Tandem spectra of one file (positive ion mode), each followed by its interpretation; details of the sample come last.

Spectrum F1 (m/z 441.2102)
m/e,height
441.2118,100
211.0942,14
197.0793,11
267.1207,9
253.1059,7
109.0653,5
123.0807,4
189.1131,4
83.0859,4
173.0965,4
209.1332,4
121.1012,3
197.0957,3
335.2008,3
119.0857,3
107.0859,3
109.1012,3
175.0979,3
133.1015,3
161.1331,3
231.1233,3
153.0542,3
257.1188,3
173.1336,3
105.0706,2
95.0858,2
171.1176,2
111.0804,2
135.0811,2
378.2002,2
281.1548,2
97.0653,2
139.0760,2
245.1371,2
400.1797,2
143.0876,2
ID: Fragments with one fitting formula: 171.1176 C13H15+, 161.1331 C12H17+, 139.0760 C8H11O2+, 135.0811 C9H11O+, 133.1015 C10H13+, 123.0807 C8H11O+, 121.1012 C9H13+, 119.0857 C9H11+, 111.0804 C7H11O+, 109.1012 C8H13+, 109.0653 C7H9O+, 107.0859 C8H11+, 97.0653 C6H9O+, 95.0858 C7H11+, 83.0859 C6H11+. No confident formula. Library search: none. Observed at 489 s.

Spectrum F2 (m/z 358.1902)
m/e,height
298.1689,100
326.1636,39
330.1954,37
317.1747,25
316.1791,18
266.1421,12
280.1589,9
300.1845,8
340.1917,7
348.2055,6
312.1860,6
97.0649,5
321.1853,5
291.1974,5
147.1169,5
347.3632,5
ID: Mass differences fit CO to 330.1954, CH4O to 326.1636, C2H2O to 316.1791, C2H4O2 to 298.1689. Fragments with one fitting formula: 97.0649 C6H9O+. No confident formula. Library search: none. Observed at 564 s.

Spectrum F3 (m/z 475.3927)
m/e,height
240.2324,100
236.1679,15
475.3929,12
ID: Formula candidates: C26H55N2O3S+, score 0.20. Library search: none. Observed at 568 s.

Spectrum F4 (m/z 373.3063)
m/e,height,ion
254.2481,100,C16H32NO+
343.0812,12,
355.1896,9,
327.1980,6,
133.1013,6,C10H13+
373.3047,6,C20H41N2O4+ precursor
309.1853,6,
119.0858,5,C9H11+
355.2289,5,
171.1169,5,C13H15+
95.0856,4,C7H11+
121.1018,4,C9H13+
ID: [M+H]+ of C20H40N2O4; a weak lead is CCCCCCCCCCCCCC(=O)NCCN(CCO)CC(=O)O or something close to it. A better scan would help confirm this. Observed at 572 s.
Chance of each structure for C20H40N2O4 [M+H]+: CCCCCCCCCCCCCC(=O)NCCN(CCO)CC(=O)O (0.58); not listed (0.42)

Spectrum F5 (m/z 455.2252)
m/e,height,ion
455.2259,100,C21H36NaO9+ precursor
211.0941,15,C9H16NaO4+
267.1203,14,C12H20NaO5+
281.1341,6,
197.0788,6,C8H14NaO4+
83.0857,4,C6H11+
225.1093,3,C10H18NaO4+
111.0805,3,C7H11O+
189.1117,3,C9H17O4+
139.0752,3,C8H11O2+
253.1047,2,C11H18NaO5+
97.1013,2,C7H13+
125.0958,2,C8H13O+
221.1324,2,C17H17+
107.0855,2,C8H11+
203.1276,2,C10H19O4+
81.0701,2,C6H9+
199.1114,2,C14H15O+
409.2392,2,
175.0968,2,C8H15O4+
157.0860,2,C8H13O3+
93.0703,2,C7H9+
245.1420,2,
173.0959,2,C12H13O+
133.1010,2,C10H13+
95.0858,2,C7H11+
357.9270,2,
131.0849,1,C10H11+
157.1019,1,C12H13+
331.8244,1,
441.3648,1,
384.3431,1,
159.1179,1,C12H15+
147.0786,1,C8H12NaO+
99.9525,1,
109.1014,1,C8H13+
ID: Tentative composition C21H36NaO9+. Observed at 573 s.

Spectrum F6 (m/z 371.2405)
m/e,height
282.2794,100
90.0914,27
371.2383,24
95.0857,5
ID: Tentative composition C18H36NaO6+. This ion alone may not settle the call. Much of the strong signal is not assigned to this ion. Observed at 616 s.

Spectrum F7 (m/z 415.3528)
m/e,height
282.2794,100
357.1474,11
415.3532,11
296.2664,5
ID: Formula candidates: C23H47N2O4+, score 0.26. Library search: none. Observed at 626 s.

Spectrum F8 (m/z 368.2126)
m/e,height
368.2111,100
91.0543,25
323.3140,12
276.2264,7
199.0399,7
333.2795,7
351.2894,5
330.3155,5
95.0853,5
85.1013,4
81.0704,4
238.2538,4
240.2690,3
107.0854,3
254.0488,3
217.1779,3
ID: Tentative composition C18H32NaO6+. What was isolated is the M+1 isotope of that ion. Observed at 628 s.

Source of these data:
Source given for the study: environmental samples
Instrument: Q Exactive
This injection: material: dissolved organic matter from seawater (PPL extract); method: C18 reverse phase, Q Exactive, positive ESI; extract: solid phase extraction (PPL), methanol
Study: Lab ETNP 2017 and 2018
Accession: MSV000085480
